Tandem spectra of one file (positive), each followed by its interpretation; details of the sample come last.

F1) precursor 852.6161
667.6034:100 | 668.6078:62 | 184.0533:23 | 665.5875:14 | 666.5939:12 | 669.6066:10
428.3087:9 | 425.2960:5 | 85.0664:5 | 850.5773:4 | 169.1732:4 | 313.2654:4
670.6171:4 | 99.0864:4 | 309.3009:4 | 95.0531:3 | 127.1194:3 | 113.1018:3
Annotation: Ion formula probably C48H87NO9P+. Retention time: 8.6 min.
Peak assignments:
665.5875 C45H77O3+
666.5939 C41H81NO3P+
667.6034 C45H79O3+
668.6078 C45H80O3+•

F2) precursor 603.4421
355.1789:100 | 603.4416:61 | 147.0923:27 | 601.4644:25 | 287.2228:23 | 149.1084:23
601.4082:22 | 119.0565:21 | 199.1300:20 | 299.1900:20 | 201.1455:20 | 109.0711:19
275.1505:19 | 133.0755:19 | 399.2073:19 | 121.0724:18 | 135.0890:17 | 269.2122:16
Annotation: Low-mass fragments fit 133.0755 C8H9N2+. Retention time: 8.6 min.

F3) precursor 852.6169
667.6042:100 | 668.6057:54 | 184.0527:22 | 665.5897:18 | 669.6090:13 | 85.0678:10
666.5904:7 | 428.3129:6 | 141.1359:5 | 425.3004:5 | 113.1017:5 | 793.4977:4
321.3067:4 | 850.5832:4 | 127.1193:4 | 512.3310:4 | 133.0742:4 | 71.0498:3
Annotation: Ion formula probably C48H87NO9P+. Retention time: 8.7 min.
Peak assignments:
428.3129 C20H47NO6P+
667.6042 C45H79O3+

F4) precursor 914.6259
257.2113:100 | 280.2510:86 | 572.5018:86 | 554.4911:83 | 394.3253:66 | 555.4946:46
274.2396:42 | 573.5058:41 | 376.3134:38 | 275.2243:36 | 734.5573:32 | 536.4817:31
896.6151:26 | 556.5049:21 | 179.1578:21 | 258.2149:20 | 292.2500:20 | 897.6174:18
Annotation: Neutral losses: H2O to 896.6151. Retention time: 8.8 min.

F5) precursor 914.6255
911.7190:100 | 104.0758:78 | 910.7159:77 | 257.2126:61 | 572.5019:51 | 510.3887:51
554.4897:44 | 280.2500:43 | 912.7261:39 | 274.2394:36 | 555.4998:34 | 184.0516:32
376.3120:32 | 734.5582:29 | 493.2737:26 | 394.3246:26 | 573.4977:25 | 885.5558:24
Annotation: Neutral losses: C6H12O6 to 734.5582. Retention time: 8.8 min.

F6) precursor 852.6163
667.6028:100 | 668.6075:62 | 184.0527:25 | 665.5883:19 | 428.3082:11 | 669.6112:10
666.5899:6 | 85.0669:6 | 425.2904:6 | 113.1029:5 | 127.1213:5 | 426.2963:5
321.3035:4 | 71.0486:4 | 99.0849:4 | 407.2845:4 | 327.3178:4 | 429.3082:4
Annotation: Ion formula probably C48H87NO9P+. Retention time: 8.8 min.
Peak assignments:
71.0486 C4H7O+
425.2904 C24H41O6+
426.2963 C20H45NO6P+
665.5883 C45H77O3+
667.6028 C45H79O3+

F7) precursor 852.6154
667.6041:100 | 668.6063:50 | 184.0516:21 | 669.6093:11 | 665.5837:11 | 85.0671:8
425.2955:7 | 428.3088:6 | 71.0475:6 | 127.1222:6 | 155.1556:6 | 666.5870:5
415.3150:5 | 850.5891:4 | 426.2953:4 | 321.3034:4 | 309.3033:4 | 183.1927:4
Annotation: Ion formula probably C48H87NO9P+. Retention time: 8.8 min.
Peak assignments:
665.5837 C38H82O6P+
667.6041 C45H79O3+

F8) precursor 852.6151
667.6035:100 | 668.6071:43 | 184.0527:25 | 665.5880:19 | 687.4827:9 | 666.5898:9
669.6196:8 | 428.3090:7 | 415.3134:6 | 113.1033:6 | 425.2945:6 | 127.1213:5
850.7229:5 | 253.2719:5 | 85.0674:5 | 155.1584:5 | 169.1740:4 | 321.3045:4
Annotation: Ion formula probably C48H87NO9P+. Retention time: 8.9 min.
Peak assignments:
665.5880 C45H77O3+
667.6035 C45H79O3+
669.6196 C45H81O3+

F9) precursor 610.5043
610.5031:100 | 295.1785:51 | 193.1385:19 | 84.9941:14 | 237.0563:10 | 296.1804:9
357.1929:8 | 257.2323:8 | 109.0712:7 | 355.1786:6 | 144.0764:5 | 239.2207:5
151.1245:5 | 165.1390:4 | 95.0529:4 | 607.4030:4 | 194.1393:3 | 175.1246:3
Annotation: Low-mass fragments fit 165.1390 C10H17N2+, 144.0764 C5H10N3O2+. Retention time: 9.0 min.

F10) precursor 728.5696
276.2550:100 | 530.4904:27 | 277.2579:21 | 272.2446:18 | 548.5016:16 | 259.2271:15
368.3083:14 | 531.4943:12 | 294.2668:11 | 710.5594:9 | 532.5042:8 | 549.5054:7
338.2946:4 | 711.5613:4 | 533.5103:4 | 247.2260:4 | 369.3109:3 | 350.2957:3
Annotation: Ion formula probably C41H78NO9+. This scan alone may not settle the call. Retention time: 9.2 min.

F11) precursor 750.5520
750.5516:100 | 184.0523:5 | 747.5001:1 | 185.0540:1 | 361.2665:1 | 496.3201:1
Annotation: Likely the lipid HexCer 35:2;O3 (C41H77NO9, [M+Na]+). This ion alone may not settle the call. Retention time: 9.2 min.
Peak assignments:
184.0523 C12H8O2+•
750.5516 C41H77NNaO9+ (precursor)

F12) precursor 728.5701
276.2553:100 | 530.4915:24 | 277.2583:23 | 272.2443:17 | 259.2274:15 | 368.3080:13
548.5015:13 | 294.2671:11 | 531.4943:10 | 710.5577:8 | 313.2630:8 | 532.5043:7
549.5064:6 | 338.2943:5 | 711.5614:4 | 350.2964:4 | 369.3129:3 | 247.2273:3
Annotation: Ion formula probably C41H78NO9+. This scan alone may not settle the call. Retention time: 9.3 min.

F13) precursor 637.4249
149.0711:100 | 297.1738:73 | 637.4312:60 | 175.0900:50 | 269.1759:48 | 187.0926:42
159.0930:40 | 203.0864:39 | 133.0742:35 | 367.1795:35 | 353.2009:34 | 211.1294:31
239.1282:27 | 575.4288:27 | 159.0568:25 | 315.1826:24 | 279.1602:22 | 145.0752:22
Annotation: Unassigned. Retention time: 9.3 min.

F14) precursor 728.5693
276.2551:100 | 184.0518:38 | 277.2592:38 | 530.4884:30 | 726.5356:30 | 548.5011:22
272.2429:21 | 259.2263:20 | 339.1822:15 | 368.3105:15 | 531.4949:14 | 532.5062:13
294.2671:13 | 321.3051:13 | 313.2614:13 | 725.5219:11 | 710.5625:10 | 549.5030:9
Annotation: Ion formula C41H78NO9+; adduct and structure open. Retention time: 9.3 min.

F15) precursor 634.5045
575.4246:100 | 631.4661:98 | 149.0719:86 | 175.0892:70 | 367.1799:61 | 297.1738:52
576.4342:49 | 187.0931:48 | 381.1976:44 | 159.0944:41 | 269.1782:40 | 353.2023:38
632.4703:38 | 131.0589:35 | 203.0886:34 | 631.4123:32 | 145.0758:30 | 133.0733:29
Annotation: Low-mass fragments fit 145.0758 C9H9N2+. Retention time: 9.3 min.

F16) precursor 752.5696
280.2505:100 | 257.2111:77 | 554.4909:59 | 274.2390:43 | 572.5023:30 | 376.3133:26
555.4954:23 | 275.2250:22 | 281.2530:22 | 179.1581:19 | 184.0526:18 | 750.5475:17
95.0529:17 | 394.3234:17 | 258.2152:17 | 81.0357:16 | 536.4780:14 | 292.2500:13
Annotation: Unknown. Retention time: 9.4 min.

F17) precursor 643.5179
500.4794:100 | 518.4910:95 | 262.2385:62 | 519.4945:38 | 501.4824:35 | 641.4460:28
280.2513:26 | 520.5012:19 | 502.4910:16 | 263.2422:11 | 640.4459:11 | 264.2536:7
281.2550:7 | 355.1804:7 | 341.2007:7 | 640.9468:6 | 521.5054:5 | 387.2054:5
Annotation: Ion formula probably C36H72N2O5P+. This ion alone may not settle the call. Retention time: 9.5 min.

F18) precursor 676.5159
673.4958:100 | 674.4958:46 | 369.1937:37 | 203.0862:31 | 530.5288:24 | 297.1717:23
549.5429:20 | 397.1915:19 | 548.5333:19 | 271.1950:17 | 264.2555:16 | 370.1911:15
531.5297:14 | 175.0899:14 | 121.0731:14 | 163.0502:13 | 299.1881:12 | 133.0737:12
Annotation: Not annotated. Retention time: 9.6 min.

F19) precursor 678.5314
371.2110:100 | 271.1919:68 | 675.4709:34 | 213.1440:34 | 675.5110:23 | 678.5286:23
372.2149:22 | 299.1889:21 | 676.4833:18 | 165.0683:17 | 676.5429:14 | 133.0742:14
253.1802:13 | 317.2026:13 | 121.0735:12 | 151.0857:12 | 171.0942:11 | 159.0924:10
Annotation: Unassigned. Retention time: 9.8 min.

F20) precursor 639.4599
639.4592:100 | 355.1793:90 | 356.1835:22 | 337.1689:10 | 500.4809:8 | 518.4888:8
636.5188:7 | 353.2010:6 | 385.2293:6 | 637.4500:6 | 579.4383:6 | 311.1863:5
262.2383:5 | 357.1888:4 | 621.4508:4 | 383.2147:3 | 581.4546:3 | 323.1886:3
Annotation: Ion formula probably C38H64NaO6+. This ion alone may not settle the call. Much of the strong signal is not assigned to this ion. Retention time: 9.9 min.

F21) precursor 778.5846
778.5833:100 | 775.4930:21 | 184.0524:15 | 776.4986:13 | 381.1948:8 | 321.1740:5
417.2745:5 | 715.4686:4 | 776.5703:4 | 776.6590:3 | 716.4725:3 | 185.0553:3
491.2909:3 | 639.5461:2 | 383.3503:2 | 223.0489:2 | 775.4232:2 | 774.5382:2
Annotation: Ion formula probably C43H81NNaO9+. This ion alone may not settle the call. Retention time: 9.9 min.

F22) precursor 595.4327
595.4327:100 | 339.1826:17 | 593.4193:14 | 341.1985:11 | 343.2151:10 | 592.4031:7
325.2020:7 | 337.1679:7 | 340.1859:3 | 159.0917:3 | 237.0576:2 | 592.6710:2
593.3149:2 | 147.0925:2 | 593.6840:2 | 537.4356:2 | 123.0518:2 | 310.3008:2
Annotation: Not annotated. Retention time: 10.0 min.

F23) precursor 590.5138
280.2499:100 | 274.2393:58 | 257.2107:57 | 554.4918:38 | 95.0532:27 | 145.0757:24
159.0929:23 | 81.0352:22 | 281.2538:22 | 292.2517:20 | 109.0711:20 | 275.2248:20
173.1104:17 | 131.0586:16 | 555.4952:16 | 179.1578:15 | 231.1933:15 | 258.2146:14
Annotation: Neutral losses: 2 H2O to 554.4918. Low-mass fragments fit 145.0757 C9H9N2+. Retention time: 10.1 min.

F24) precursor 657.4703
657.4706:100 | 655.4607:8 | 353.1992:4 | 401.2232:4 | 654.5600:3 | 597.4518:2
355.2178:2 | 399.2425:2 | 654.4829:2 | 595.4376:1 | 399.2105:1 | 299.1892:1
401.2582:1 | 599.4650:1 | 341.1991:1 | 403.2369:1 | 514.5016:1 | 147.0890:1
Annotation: Ion formula probably C38H66NaO7+. This scan alone may not settle the call. Retention time: 10.1 min.

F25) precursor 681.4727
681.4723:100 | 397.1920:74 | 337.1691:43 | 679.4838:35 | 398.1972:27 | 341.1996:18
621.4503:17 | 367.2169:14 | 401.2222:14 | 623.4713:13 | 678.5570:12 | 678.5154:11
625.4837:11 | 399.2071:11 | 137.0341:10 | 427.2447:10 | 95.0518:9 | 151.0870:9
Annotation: Neutral losses: C2H4O2 to 621.4503. Low-mass fragments fit 151.0870 C8H11N2O+. Retention time: 10.1 min.

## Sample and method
Source: Sarcophyton glaucum
Instrument: maXis
Latitude and longitude as deposited: 7.18 N, 134.36 E
Method: C18 reverse phase, ESI positive, maXis
Material: soft coral tissue, dried
Extract: dichloromethane-methanol (1:1)
Genotype: clade F
Study: Sarcophyton coral samples from Palau
